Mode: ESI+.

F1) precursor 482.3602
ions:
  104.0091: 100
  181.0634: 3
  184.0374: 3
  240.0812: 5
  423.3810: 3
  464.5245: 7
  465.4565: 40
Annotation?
Ion formula C24H53NO6P+; adduct and structure open. This scan alone may not settle the call. Observed at 21.0 min.

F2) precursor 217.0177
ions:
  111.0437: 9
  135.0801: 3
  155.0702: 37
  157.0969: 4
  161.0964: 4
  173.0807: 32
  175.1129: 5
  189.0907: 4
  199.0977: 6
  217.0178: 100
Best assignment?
No annotation. Observed at 20.2 min.

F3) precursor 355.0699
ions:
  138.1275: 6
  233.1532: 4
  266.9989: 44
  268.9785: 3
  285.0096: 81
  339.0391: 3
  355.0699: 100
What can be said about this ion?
Likely siloxane background ion. Observed at 20.4 min.

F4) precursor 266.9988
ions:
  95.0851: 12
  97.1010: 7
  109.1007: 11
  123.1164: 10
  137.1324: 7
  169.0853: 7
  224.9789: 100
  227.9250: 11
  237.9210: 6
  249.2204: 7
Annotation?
Unassigned. Observed at 21.2 min.

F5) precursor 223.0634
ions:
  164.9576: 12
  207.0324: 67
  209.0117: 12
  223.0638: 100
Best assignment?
Likely siloxane background ion. Observed at 21.1 min.

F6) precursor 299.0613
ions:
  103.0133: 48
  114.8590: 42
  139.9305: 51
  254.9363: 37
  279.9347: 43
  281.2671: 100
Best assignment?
Tentative composition C12H16N2O3PS+. Observed at 20.6 min.

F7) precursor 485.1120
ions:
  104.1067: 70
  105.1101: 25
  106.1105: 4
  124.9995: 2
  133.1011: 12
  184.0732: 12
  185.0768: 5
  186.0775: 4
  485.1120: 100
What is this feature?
Fragments with one fitting formula: 133.1011 C10H13+, 104.1067 C5H14NO+. Observed at 21.1 min.

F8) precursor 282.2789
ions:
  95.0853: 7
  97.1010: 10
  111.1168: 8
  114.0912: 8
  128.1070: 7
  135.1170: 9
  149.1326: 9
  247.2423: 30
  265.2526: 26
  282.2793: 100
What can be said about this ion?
Tentatively the lipid FA 18:1 amide (C18H35NO, [M+H]+). Observed at 21.4 min.
Peaks: 95.0853 C7H11+ (loss of C11H25NO) | 97.1010 C7H13+ (loss of C11H23NO) | 111.1168 C8H15+ (loss of C10H21NO) | 114.0912 C6H12NO+ (loss of C12H24) | 128.1070 C7H14NO+ (loss of C11H22) | 135.1170 C10H15+ (loss of C8H21NO) | 149.1326 C11H17+ (loss of C7H19NO) | 247.2423 C18H31+ (loss of H2O + NH3) | 265.2526 C18H33O+ (loss of NH3) | 282.2793 precursor

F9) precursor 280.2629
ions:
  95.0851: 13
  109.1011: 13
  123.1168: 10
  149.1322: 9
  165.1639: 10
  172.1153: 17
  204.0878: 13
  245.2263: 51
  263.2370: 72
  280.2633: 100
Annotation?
Tentatively the lipid FA 18:2 amide (C18H33NO, [M+H]+). Observed at 21.3 min.
Peaks: 95.0851 C7H11+ (loss of C11H23NO) | 109.1011 C8H13+ (loss of C10H21NO) | 123.1168 C9H15+ (loss of C9H19NO) | 149.1322 C11H17+ (loss of C7H17NO) | 165.1639 C12H21+ (loss of C6H13NO) | 245.2263 C18H29+ (loss of H2O + NH3) | 263.2370 C18H31O+ (loss of NH3) | 280.2633 precursor

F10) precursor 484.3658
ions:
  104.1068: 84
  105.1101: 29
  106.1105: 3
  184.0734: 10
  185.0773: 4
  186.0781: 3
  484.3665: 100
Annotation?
Probably LPC O-16:0, C24H52NO6P, as [M+H]+. What was isolated is the M+2 isotope of that ion. Observed at 21.3 min.

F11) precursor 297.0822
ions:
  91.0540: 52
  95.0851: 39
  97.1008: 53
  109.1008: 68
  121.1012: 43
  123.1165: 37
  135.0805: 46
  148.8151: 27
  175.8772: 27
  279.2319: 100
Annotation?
Fragments with one fitting formula: 95.0851 C7H11+, 91.0540 C7H7+. Observed at 21.2 min.

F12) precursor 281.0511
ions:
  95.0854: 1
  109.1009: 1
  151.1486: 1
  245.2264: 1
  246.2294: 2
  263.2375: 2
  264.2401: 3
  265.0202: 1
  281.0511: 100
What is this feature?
No confident match or formula. Observed at 20.4 min.

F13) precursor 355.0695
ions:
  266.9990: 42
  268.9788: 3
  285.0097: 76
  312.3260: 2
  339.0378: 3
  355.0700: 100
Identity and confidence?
Likely siloxane background ion. Observed at 21.6 min.

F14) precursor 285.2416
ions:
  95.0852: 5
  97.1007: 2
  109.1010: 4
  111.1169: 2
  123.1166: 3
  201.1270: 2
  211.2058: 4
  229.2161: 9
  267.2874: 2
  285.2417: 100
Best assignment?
Tentatively the lipid MG 14:0 (C17H34O4, [M+H-H2O]+). Observed at 20.2 min.
Peaks: 95.0852 C7H11+ (loss of C10H22O3) | 97.1007 C7H13+ (loss of C10H20O3) | 109.1010 C8H13+ (loss of C9H20O3) | 111.1169 C8H15+ (loss of C9H18O3) | 123.1166 C9H15+ (loss of C8H18O3) | 211.2058 C14H27O+ (loss of C3H6O2) | 229.2161 C14H29O2+ (loss of C3H4O) | 285.2417 precursor

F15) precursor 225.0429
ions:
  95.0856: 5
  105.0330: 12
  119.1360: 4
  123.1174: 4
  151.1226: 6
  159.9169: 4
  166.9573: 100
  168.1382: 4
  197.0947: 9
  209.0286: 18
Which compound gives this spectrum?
Unknown. Observed at 20.7 min.

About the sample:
Species: Homo sapiens
Acquired on: LTQ Orbitrap Velos
Study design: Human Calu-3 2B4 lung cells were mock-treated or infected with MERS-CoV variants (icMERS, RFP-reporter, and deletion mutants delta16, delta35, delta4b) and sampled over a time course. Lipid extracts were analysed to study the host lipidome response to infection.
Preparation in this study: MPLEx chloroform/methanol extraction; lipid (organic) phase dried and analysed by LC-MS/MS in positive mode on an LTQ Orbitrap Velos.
Method: lipidomics, positive mode
Treatment: MERS-CoV delta4b mutant infection
Material: Calu-3 2B4 cells
Time: 0 hours
Project: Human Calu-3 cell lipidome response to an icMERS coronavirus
